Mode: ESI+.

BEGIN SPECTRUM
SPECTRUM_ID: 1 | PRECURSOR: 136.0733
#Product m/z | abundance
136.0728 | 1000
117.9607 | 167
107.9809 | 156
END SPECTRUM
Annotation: Tentative composition C6H11NNaO+. A better scan would help confirm this. It comes off at 1.4 min.

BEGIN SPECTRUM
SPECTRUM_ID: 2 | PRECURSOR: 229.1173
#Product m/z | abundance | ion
229.1171 | 1000 | precursor
183.1126 | 845 | C9H15N2O2+ (CH2O2 lost)
118.0843 | 198 | 
84.0457 | 159 | C4H6NO+
107.0848 | 150 | C8H11+
200.0444 | 130 | 
119.0817 | 126 | C4H11N2O2+
184.1115 | 121 | 
169.0882 | 111 | 
211.1113 | 77 | 
119.8784 | 39 | 
END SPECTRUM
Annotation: Tentatively Pyroglutamylvaline, CC(C)C(NC(=O)C1CCC(=O)N1)C(=O)O or a related isomer (C10H16N2O4, [M+H]+). Likely class: Carboxylic acids and derivatives. (p = 0.69). It comes off at 1.3 min.
Ranked candidates for C10H16N2O4 [M+H]+: Pyroglutamylvaline, CC(C)C(NC(=O)C1CCC(=O)N1)C(=O)O, p=0.69; other, p=0.31

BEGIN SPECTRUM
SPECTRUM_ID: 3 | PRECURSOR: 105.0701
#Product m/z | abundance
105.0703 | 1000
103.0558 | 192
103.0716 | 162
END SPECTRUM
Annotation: The ion is C8H9+. A better scan would help confirm this. It comes off at 0.9 min.

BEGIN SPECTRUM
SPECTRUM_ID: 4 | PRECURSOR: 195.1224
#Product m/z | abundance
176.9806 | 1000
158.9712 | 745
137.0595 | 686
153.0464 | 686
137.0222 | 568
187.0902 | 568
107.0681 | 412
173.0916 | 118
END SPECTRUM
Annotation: Tentative composition C8H19O5+. Another ion of the same compound would help confirm this. Some main peaks are unassigned, so the spectrum may be mixed. It comes off at 0.9 min.

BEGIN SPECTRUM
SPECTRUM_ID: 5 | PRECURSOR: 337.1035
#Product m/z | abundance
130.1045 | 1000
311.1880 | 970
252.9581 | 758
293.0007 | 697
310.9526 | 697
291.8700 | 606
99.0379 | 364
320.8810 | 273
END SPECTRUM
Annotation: Tentative composition C18H18NaO5+. Another ion of the same compound would help confirm this. It comes off at 0.8 min.

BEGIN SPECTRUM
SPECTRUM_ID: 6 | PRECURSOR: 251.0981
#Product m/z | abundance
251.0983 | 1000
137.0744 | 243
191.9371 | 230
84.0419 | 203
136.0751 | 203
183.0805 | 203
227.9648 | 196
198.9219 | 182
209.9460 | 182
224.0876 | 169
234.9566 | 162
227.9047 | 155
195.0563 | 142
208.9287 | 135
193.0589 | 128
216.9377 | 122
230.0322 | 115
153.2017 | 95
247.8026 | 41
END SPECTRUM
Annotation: The ion is C10H16N2NaO4+. Another ion of the same compound would help confirm this. It comes off at 1.4 min.

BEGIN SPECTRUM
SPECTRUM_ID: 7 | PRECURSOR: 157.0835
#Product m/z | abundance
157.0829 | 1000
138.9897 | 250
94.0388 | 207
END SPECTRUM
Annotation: Tentative composition C6H14NaO3+. A better scan would help confirm this. It comes off at 1.0 min.

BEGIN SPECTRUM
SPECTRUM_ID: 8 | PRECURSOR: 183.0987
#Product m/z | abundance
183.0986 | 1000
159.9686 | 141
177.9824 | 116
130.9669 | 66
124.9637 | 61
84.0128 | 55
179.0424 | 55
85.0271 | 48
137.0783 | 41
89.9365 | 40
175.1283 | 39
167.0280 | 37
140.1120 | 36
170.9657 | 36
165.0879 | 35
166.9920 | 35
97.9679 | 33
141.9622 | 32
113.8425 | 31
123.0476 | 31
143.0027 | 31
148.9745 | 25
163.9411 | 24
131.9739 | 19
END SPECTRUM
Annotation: Reads as inorganic or metal-containing ion. A better scan would help confirm this. (p = 0.78). It comes off at 1.3 min.

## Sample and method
Organism: Homo sapiens
MS platform: maXis
Sample: material: skin swab, armpit; clinical group: healthy; time: Week 6; method: reverse phase C18, positive ESI, Maxis Impact II
Project: Lululemon clothes study
Repository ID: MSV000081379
